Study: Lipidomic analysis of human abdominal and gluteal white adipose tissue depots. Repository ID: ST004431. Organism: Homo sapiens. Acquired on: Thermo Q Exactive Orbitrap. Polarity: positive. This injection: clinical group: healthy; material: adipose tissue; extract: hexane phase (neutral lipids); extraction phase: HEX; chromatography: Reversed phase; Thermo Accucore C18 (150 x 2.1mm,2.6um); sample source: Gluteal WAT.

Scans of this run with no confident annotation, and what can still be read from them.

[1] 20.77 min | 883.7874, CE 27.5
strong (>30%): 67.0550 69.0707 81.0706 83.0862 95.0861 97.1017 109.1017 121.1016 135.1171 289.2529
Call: Small ions: 109.1017 C8H13+, 97.1017 C7H13+, 95.0861 C7H11+, 83.0862 C6H11+, 81.0706 C6H9+, 69.0707 C5H9+, 67.0550 C5H7+. Formula: undetermined. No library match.

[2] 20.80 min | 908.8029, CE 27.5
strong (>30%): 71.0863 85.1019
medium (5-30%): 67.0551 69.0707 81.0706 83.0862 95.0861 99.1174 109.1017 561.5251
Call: Small ions: 109.1017 C8H13+, 99.1174 C7H15+, 95.0861 C7H11+, 85.1019 C6H13+, 83.0862 C6H11+, 81.0706 C6H9+, 71.0863 C5H11+, 69.0707 C5H9+, 67.0551 C5H7+. Formula: undetermined. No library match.

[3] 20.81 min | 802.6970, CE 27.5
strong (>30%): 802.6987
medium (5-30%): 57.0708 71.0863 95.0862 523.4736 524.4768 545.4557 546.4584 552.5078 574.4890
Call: Best ion formula, uncertain: C49H94NaO6+. The selected precursor is its M+1 isotope peak.

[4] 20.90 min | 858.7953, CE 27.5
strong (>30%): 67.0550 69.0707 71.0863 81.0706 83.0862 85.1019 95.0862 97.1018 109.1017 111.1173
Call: Best ion formula, uncertain: C55H104NO5+.
Peak formulas, by exact mass: 111.1173 C8H15+; 109.1017 C8H13+; 97.1018 C7H13+; 95.0862 C7H11+; 85.1019 C6H13+; 83.0862 C6H11+; 81.0706 C6H9+; 71.0863 C5H11+; 69.0707 C5H9+; 67.0550 C5H7+

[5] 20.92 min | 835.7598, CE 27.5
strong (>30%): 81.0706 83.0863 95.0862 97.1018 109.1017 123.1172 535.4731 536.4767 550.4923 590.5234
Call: Best ion formula, uncertain: C52H100NO6+.

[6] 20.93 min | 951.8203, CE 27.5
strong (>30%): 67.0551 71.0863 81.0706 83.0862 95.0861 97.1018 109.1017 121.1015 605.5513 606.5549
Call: Best ion formula, uncertain: C61H108NO6+.

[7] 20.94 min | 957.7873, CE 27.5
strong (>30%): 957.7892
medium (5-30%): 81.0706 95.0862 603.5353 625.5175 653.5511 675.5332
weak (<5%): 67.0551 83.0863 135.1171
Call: Best ion formula, uncertain: C61H106NaO6+.
Peak formulas, by exact mass: 957.7892 C61H106NaO6+ (precursor); 675.5332 C43H72NaO4+; 653.5511 C41H74NaO4+; 625.5175 C39H70NaO4+; 603.5353 C37H72NaO4+; 95.0862 C7H11+; 83.0863 C6H11+; 81.0706 C6H9+; 67.0551 C5H7+

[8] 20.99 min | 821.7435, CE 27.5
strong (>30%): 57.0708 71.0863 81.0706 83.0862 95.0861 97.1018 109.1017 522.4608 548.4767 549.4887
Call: Best ion formula, uncertain: C51H98NO6+.

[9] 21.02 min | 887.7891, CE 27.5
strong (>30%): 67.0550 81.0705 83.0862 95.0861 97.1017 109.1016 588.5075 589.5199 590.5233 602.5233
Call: Best ion formula, uncertain: C56H104NO6+.

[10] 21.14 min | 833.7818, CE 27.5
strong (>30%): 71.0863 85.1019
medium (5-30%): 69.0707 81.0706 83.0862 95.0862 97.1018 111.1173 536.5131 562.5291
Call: Best ion formula, uncertain: C53H102NO5+.

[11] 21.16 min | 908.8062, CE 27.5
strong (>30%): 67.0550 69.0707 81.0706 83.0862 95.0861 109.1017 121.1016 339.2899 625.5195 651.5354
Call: Best ion formula, uncertain: C59H106NO5+. This ion alone may not settle the call.
Peak formulas, by exact mass: 339.2899 C21H39O3+; 109.1017 C8H13+; 95.0861 C7H11+; 83.0862 C6H11+; 81.0706 C6H9+; 69.0707 C5H9+; 67.0550 C5H7+

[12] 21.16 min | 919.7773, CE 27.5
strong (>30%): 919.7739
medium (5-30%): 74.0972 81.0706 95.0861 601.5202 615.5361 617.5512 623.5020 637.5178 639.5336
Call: Likely formula C58H104O6 ([M+Na]+, ion C58H104NaO6+). Likely class: Glycerolipids.
Peak formulas, by exact mass: 919.7739 C58H104NaO6+ (precursor); 639.5336 C40H72NaO4+; 637.5178 C40H70NaO4+; 623.5020 C39H68NaO4+; 95.0861 C7H11+; 81.0706 C6H9+

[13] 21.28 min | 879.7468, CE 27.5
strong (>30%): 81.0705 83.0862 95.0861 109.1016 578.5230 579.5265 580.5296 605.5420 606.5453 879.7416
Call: Small ions: 109.1016 C8H13+, 95.0861 C7H11+, 83.0862 C6H11+, 81.0705 C6H9+. Formula: undetermined. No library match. The spectrum may be mixed.

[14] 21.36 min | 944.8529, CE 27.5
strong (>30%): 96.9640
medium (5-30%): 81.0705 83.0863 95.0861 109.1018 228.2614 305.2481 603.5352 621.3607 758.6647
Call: Best ion formula, uncertain: C60H112NO6+. The selected precursor is its M+2 isotope peak.

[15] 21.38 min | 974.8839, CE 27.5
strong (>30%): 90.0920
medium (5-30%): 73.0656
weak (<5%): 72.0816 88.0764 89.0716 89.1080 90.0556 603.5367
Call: Small ions: 90.0920 C4H12NO+, 73.0656 C4H9O+. Formula: undetermined. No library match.
